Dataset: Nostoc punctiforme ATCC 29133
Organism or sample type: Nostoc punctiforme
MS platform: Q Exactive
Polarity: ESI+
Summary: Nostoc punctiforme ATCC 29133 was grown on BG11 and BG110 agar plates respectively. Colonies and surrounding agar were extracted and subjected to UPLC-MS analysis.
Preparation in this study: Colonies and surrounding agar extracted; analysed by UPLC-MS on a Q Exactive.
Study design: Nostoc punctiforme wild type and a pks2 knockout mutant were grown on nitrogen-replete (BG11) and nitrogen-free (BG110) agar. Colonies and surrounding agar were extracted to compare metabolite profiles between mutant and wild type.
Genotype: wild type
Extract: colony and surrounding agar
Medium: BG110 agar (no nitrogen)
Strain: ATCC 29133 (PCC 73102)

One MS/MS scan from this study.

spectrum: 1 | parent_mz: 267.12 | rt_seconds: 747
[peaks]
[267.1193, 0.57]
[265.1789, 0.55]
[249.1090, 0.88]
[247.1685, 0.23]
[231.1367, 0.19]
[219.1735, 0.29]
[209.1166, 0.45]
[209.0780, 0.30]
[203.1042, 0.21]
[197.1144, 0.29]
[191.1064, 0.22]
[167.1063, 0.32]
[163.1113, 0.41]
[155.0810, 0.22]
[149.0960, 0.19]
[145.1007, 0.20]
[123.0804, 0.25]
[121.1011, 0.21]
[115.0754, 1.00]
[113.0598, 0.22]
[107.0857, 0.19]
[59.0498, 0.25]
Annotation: Low-mass fragments fit 115.0754 C6H11O2+, 113.0598 C6H9O2+, 59.0498 C3H7O+.
